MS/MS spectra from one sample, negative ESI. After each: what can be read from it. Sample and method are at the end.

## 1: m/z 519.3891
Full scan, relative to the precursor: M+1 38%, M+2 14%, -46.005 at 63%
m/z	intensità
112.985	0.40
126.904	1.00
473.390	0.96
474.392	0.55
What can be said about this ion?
Ion formula probably C28H55O8-. Elutes at 569 s.

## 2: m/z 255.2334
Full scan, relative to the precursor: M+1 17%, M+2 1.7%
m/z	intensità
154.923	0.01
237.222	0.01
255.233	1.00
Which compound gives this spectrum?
Ion formula C16H31O2-; adduct and structure open. This scan alone may not settle the call. (p = 0.91). Elutes at 543 s.
Peak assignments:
237.222 C16H29O-
255.233 C16H31O2- precursor

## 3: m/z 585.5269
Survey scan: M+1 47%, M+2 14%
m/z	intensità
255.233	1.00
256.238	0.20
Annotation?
Formula candidates: C39H69O3- (47% of fragment height). Top candidate: [M-H]- of C39H70O3. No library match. Elutes at 545 s.

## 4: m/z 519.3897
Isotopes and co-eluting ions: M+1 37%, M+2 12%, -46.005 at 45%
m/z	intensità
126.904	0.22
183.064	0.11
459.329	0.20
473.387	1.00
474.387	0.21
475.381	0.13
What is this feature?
Ion formula probably C28H55O8-. This scan alone may not settle the call. (p = 0.85). Elutes at 594 s.
Peak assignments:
473.387 C27H53O6-

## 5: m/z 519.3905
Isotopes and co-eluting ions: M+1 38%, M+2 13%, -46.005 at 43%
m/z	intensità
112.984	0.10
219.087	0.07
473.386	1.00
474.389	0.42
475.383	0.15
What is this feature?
Ion formula C28H55O8-; adduct and structure open. This scan alone may not settle the call. (p = 0.95). Elutes at 602 s.
Peak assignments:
219.087 C9H15O6-
473.386 C27H53O6-

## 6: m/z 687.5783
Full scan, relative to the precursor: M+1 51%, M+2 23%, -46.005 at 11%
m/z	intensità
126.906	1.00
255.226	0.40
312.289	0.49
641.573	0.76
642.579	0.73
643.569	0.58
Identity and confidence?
Ion formula probably C40H79O8-. This scan alone may not settle the call. Much of the strong signal is not assigned to this ion. Elutes at 596 s.

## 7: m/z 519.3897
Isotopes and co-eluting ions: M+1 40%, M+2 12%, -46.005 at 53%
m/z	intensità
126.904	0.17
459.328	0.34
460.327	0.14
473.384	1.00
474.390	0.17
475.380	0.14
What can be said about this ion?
Ion formula probably C28H55O8-. This scan alone may not settle the call. (p = 0.83). Elutes at 585 s.
Peak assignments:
473.384 C27H53O6-

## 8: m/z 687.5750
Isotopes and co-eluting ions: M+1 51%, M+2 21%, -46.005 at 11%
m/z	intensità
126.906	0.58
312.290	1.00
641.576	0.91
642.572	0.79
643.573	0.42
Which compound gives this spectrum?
Reads as inorganic or metal-containing ion. (p = 0.80). Elutes at 593 s.

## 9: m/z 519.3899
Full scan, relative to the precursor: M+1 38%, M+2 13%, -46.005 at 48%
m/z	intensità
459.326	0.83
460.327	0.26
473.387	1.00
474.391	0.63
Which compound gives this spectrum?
Ion formula probably C28H55O8-. Elutes at 586 s.

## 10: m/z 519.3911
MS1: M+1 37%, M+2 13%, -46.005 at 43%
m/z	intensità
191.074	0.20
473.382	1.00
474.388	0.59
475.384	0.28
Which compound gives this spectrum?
Ion formula probably C28H55O8-. This scan alone may not settle the call. Much of the strong signal is not assigned to this ion. Elutes at 599 s.

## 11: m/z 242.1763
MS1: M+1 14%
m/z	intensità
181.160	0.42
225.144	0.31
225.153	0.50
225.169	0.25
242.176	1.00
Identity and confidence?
Ion formula probably C13H24NO3-. Elutes at 575 s.

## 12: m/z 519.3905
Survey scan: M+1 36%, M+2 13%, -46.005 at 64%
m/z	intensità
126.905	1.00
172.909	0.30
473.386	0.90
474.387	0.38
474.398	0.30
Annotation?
Ion formula probably C28H55O8-. Much of the strong signal is not assigned to this ion. Elutes at 563 s.

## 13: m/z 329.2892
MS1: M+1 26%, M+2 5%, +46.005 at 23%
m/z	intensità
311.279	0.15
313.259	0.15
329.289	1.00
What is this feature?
Ion formula probably C20H41OS-. This scan alone may not settle the call. Elutes at 538 s.

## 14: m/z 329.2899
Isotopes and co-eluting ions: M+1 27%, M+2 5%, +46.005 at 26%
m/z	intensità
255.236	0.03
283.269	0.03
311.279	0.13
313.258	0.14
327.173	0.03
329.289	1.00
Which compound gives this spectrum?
Ion formula probably C20H41OS-. This scan alone may not settle the call. (p = 0.70). Elutes at 543 s.
Peak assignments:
311.279 C20H39S-
313.258 C19H37OS-
329.289 C20H41OS- precursor

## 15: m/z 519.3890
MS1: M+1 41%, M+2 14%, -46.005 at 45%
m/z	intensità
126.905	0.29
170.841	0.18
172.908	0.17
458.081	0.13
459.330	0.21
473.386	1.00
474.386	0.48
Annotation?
Ion formula probably C28H55O8-. This scan alone may not settle the call. Much of the strong signal is not assigned to this ion. Elutes at 593 s.

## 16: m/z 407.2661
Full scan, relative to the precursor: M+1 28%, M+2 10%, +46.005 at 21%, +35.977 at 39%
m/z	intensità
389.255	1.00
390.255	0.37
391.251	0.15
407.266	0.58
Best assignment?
Ion formula probably C20H39O8-. This scan alone may not settle the call. (p = 0.79). Elutes at 536 s.
Peak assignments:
389.255 C20H37O7-
407.266 C20H39O8- precursor

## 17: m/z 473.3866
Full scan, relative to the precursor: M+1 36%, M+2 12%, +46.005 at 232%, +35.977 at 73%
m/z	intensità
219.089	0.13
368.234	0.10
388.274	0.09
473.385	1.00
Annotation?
Ion formula probably C27H53O6-. This ion alone may not settle the call. Elutes at 602 s.

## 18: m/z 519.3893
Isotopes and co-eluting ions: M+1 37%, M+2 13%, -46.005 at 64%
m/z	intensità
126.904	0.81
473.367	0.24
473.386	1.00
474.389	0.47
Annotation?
Ion formula probably C28H55O8-. Elutes at 566 s.

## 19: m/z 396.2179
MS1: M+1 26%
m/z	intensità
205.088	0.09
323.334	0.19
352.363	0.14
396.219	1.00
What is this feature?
Ion formula probably C24H30NO4-. Elutes at 573 s.

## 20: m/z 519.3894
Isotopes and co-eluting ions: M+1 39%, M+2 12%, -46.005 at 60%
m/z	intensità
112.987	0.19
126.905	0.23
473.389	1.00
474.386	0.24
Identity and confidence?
Ion formula C28H55O8-; adduct and structure open. This scan alone may not settle the call. Elutes at 570 s.

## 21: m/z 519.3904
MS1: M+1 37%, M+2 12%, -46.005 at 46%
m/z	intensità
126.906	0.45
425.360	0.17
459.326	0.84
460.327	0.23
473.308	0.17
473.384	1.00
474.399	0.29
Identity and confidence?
Ion formula probably C28H55O8-. This scan alone may not settle the call. Much of the strong signal is not assigned to this ion. Elutes at 589 s.

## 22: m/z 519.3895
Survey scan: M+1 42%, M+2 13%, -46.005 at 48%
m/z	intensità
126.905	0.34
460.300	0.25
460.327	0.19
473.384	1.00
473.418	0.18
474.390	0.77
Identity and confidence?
Ion formula probably C28H55O8-. This scan alone may not settle the call. Elutes at 596 s.

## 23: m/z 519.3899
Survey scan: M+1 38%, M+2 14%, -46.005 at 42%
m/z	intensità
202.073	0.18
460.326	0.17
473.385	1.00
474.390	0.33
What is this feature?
Ion formula probably C28H55O8-. (p = 0.89). Elutes at 597 s.
Peak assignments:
473.385 C27H53O6-

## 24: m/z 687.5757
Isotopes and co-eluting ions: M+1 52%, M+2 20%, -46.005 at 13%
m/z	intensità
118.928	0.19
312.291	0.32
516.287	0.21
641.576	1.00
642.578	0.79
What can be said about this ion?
Reads as inorganic or metal-containing ion. (p = 0.80). Elutes at 594 s.

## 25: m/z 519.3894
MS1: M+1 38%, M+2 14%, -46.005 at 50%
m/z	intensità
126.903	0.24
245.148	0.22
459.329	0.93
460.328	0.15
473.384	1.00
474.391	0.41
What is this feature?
Ion formula probably C28H55O8-. This scan alone may not settle the call. Elutes at 587 s.

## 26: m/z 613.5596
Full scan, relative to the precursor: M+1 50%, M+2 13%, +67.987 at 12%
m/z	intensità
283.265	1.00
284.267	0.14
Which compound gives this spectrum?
Formula candidates: C41H73O3- (47% of fragment height). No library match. Elutes at 602 s.

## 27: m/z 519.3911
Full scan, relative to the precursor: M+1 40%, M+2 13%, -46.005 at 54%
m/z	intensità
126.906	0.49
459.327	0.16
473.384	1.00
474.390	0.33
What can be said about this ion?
Ion formula probably C28H55O8-. (p = 0.60). Elutes at 574 s.
Peak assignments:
473.384 C27H53O6-

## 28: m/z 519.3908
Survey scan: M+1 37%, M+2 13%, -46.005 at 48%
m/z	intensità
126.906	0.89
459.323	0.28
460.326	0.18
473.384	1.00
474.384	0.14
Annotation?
Ion formula probably C28H55O8-. Much of the strong signal is not assigned to this ion. Elutes at 590 s.

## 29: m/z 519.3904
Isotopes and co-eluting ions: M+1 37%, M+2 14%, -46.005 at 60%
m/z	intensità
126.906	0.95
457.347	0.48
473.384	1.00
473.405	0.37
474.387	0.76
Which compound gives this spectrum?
Ion formula probably C28H55O8-. Much of the strong signal is not assigned to this ion. Elutes at 567 s.

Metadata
Source: Asparagopsis taxiformis
MS platform: Bruker timsTOF
Preparation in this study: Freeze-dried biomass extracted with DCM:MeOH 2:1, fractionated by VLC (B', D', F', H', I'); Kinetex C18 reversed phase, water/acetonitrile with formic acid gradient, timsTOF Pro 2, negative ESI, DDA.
Sampling year: 2021
Time: Summer
Material: gametophyte thalli
Sample metadata: month: 8; fractiontype: B'
Title: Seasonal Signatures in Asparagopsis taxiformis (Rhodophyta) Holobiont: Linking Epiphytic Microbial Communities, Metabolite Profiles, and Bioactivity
